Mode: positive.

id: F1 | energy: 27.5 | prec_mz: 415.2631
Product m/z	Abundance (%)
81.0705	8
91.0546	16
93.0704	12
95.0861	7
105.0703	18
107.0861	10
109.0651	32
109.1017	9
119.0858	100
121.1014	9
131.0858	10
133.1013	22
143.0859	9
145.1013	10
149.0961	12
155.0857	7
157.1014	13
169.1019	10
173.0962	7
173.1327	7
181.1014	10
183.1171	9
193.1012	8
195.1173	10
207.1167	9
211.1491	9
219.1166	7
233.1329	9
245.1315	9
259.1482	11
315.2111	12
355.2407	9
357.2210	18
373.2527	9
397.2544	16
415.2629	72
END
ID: Formula candidates: C29H35O2+ (100% of fragment height); C21H39N2O4S+ (95% of fragment height). If C29H35O2+: main product ions: 397.2544 C29H33O+, 373.2527 C27H33O+, 357.2210 C26H29O+, 315.2111 C24H27+, 259.1482 C20H19+, 233.1329 C18H17+, 219.1166 C17H15+, 211.1491 C16H19+, 207.1167 C16H15+, 195.1173 C15H15+, 193.1012 C15H13+, 183.1171 C14H15+, 181.1014 C14H13+, 173.1327 C13H17+, 173.0962 C12H13O+, 169.1019 C13H13+, 157.1014 C12H13+, 155.0857 C12H11+, 149.0961 C10H13O+, 145.1013 C11H13+, 143.0859 C11H11+, 133.1013 C10H13+, 131.0858 C10H11+, 121.1014 C9H13+, 119.0858 C9H11+, 109.1017 C8H13+, 109.0651 C7H9O+, 107.0861 C8H11+, 105.0703 C8H9+, 95.0861 C7H11+, 93.0704 C7H9+, 91.0546 C7H7+, 81.0705 C6H9+.

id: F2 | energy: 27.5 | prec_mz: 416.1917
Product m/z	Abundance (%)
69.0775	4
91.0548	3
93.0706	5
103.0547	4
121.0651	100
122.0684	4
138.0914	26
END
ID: Formula candidates: C19H30NO9+ (66% of fragment height). If right, neutral C19H26O9, [M+NH4]+. If C19H30NO9+: assigned ions: 121.0651 C8H9O+, 93.0706 C7H9+.

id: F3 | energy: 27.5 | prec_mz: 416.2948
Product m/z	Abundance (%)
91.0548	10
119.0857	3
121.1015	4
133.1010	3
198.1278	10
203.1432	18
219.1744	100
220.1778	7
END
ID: [M+H]+ of C29H37NO; best candidate, uncertain: 2,6-ditert-butyl-4-[(dibenzylamino)methyl]phenol, CC(C)(C)c1cc(CN(Cc2ccccc2)Cc2ccccc2)cc(C(C)(C)C)c1O. Confidence 0.68.
Candidates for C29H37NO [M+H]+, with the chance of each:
  2,6-ditert-butyl-4-[(dibenzylamino)methyl]phenol, CC(C)(C)c1cc(CN(Cc2ccccc2)Cc2ccccc2)cc(C(C)(C)C)c1O, p=0.68
  none of these, p=0.32
Peak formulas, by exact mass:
  219.1744 = C15H23O+
  203.1432 = C14H19O+
  198.1278 = C14H16N+
  91.0548 = C7H7+

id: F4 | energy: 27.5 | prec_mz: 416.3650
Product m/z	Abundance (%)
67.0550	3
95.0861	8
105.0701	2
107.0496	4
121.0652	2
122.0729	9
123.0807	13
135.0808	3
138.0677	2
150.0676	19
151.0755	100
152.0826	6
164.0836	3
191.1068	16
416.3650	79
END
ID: Fragments with one fitting formula: 152.0826 C7H10N3O+, 123.0807 C8H11O+, 95.0861 C7H11+.

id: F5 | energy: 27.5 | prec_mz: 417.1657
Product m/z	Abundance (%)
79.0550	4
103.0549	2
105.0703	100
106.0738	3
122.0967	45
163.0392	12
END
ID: Formula candidates: C21H25N2O7+ (84% of fragment height). If right, neutral C21H24N2O7, [M+H]+. If C21H25N2O7+: fragments: 163.0392 C9H7O3+, 122.0967 C8H12N+, 105.0703 C8H9+.

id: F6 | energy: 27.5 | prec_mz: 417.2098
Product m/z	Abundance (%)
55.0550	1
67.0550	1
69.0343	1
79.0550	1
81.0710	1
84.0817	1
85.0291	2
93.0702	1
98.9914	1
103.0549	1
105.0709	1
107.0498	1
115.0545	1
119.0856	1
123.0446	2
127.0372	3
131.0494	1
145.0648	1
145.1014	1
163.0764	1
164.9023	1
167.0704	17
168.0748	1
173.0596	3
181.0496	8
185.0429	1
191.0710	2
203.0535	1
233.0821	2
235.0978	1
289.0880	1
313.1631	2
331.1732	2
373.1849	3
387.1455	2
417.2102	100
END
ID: Formula candidates: C18H34NaO9+ (69% of fragment height). Fragments with one fitting formula: 123.0446 C7H7O2+, 119.0856 C9H11+, 107.0498 C7H7O+.

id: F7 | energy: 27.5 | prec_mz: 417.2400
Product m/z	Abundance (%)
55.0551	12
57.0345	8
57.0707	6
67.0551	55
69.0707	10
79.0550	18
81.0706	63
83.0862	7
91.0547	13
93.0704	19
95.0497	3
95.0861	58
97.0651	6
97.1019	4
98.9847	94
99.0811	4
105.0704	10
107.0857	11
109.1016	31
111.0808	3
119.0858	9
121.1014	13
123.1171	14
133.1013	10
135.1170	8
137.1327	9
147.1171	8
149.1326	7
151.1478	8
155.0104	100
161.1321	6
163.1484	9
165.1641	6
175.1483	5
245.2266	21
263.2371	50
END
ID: Best ion formula, uncertain: C21H38O6P+. Confidence 0.64.
Candidates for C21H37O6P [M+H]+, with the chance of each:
  CPA(18:2(9Z,12Z)/0:0), CCCCCC=CCC=CCCCCCCCC(=O)OCC1COP(=O)(O)O1, p=0.43
  none of these, p=0.57
Peak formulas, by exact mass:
  263.2371 = C18H31O+
  245.2266 = C18H29+
  175.1483 = C13H19+
  165.1641 = C12H21+
  163.1484 = C12H19+
  161.1321 = C12H17+
  155.0104 = C3H8O5P+
  151.1478 = C11H19+
  149.1326 = C11H17+
  147.1171 = C11H15+
  137.1327 = C10H17+
  135.1170 = C10H15+
  133.1013 = C10H13+
  123.1171 = C9H15+
  121.1014 = C9H13+
  119.0858 = C9H11+
  109.1016 = C8H13+
  107.0857 = C8H11+
  105.0704 = C8H9+
  98.9847 = H4O4P+
  97.0651 = C6H9O+
  95.0861 = C7H11+
  93.0704 = C7H9+
  91.0547 = C7H7+
  83.0862 = C6H11+
  81.0706 = C6H9+
  79.0550 = C6H7+
  69.0707 = C5H9+
  67.0551 = C5H7+
  57.0707 = C4H9+
  57.0345 = C3H5O+
  55.0551 = C4H7+

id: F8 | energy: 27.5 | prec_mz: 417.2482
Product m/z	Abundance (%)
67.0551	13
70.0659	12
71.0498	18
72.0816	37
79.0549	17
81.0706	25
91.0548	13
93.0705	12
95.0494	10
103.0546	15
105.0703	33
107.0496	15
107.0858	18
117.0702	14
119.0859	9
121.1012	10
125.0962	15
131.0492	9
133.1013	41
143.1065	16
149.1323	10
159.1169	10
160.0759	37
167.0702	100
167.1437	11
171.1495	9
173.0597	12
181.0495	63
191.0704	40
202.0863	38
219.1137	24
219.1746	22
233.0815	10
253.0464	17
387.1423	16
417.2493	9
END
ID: Fragments with one fitting formula: 171.1495 C9H19N2O+, 167.1437 C11H19O+, 159.1169 C12H15+, 149.1323 C11H17+, 143.1065 C8H15O2+, 133.1013 C10H13+, 125.0962 C8H13O+, 121.1012 C9H13+, 119.0859 C9H11+, 117.0702 C9H9+, 107.0858 C8H11+, 107.0496 C7H7O+, 105.0703 C8H9+, 103.0546 C8H7+, 95.0494 C6H7O+, 93.0705 C7H9+, 91.0548 C7H7+.

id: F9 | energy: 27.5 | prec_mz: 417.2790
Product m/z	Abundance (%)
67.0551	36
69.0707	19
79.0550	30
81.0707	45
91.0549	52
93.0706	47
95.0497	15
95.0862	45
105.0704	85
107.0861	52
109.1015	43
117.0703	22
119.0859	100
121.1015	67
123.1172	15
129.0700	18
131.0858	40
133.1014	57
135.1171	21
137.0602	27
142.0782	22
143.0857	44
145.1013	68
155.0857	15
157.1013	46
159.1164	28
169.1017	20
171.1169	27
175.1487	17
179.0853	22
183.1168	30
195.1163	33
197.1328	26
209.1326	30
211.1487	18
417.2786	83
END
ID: Best ion formula, uncertain: C29H37O2+. Confidence 0.77.
Peak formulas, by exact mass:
  417.2786 = C29H37O2+ precursor
  211.1487 = C16H19+
  209.1326 = C16H17+
  197.1328 = C15H17+
  195.1163 = C15H15+
  183.1168 = C14H15+
  179.0853 = C14H11+
  175.1487 = C13H19+
  171.1169 = C13H15+
  169.1017 = C13H13+
  159.1164 = C12H15+
  157.1013 = C12H13+
  155.0857 = C12H11+
  145.1013 = C11H13+
  143.0857 = C11H11+
  142.0782 = C11H10+•
  137.0602 = C8H9O2+
  135.1171 = C10H15+
  133.1014 = C10H13+
  131.0858 = C10H11+
  129.0700 = C10H9+
  123.1172 = C9H15+
  121.1015 = C9H13+
  119.0859 = C9H11+
  117.0703 = C9H9+
  109.1015 = C8H13+
  107.0861 = C8H11+
  105.0704 = C8H9+
  95.0862 = C7H11+
  95.0497 = C6H7O+
  93.0706 = C7H9+
  91.0549 = C7H7+
  81.0707 = C6H9+
  79.0550 = C6H7+
  69.0707 = C5H9+
  67.0551 = C5H7+

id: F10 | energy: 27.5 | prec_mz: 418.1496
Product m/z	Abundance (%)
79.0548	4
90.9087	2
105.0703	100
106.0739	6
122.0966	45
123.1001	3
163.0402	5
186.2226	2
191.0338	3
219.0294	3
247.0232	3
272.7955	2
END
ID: Best ion formula, uncertain: C21H24NO8+. Confidence 0.60.
Peak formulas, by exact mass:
  163.0402 = C9H7O3+
  122.0966 = C8H12N+
  105.0703 = C8H9+

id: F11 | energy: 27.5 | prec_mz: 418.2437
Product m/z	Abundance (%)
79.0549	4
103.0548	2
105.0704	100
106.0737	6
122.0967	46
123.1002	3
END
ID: Formula candidates: C20H36NO8+ (76% of fragment height). Fragments with one fitting formula: 122.0967 C8H12N+, 105.0704 C8H9+.

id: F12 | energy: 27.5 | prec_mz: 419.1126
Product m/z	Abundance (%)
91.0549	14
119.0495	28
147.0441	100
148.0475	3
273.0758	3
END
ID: Best ion formula, uncertain: C24H19O7+. Confidence 0.78.
Peak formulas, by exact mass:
  147.0441 = C9H7O2+
  119.0495 = C8H7O+
  91.0549 = C7H7+

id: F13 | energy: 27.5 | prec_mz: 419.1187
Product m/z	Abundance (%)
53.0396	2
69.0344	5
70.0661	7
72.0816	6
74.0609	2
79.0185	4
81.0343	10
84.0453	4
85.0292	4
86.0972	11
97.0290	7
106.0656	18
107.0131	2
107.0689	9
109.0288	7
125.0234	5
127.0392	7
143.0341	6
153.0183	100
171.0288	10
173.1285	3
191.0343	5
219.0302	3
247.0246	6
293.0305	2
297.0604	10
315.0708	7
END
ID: Fragments with one fitting formula: 143.0341 C6H7O4+, 127.0392 C6H7O3+, 109.0288 C6H5O2+, 106.0656 C7H8N+, 97.0290 C5H5O2+.

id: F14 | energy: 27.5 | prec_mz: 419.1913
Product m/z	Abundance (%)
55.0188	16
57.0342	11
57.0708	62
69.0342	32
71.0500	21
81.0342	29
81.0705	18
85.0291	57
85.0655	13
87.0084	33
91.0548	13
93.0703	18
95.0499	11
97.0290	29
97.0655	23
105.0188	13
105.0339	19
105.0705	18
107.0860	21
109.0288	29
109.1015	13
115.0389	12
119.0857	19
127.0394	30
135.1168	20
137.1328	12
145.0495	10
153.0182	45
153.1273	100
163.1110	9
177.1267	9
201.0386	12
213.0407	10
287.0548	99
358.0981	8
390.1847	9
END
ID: C19H31O10+; most likely C19H30O10 as [M+H]+. No structure assigned. Confidence 0.82.
Peak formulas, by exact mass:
  177.1267 = C12H17O+
  153.1273 = C10H17O+
  153.0182 = C7H5O4+
  145.0495 = C6H9O4+
  137.1328 = C10H17+
  135.1168 = C10H15+
  127.0394 = C6H7O3+
  119.0857 = C9H11+
  115.0389 = C5H7O3+
  109.1015 = C8H13+
  109.0288 = C6H5O2+
  107.0860 = C8H11+
  105.0705 = C8H9+
  105.0339 = C7H5O+
  105.0188 = C3H5O4+
  97.0655 = C6H9O+
  97.0290 = C5H5O2+
  95.0499 = C6H7O+
  93.0703 = C7H9+
  91.0548 = C7H7+
  87.0084 = C3H3O3+
  85.0655 = C5H9O+
  85.0291 = C4H5O2+
  81.0705 = C6H9+
  81.0342 = C5H5O+
  71.0500 = C4H7O+
  69.0342 = C4H5O+
  57.0708 = C4H9+
  57.0342 = C3H5O+
  55.0188 = C3H3O+

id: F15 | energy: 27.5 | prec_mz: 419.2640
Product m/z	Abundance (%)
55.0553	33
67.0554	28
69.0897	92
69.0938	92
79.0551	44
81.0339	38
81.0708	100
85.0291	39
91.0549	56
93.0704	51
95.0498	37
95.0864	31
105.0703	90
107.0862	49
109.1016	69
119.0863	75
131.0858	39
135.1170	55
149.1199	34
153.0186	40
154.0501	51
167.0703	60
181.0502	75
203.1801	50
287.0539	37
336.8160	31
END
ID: Best ion formula, uncertain: C21H39O8+. Confidence 0.59.
Peak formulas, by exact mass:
  203.1801 = C15H23+
  181.0502 = C9H9O4+
  167.0703 = C9H11O3+
  153.0186 = C7H5O4+
  135.1170 = C10H15+
  131.0858 = C10H11+
  119.0863 = C9H11+
  109.1016 = C8H13+
  107.0862 = C8H11+
  105.0703 = C8H9+
  95.0864 = C7H11+
  95.0498 = C6H7O+
  93.0704 = C7H9+
  91.0549 = C7H7+
  85.0291 = C4H5O2+
  81.0708 = C6H9+
  81.0339 = C5H5O+
  79.0551 = C6H7+
  55.0553 = C4H7+

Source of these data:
Species named by the depositors: Persicaria chinensis
MS platform: Q Exactive
Project: Reference metabolome of Persicaria chinensis, several tissues, redundant spectra removed
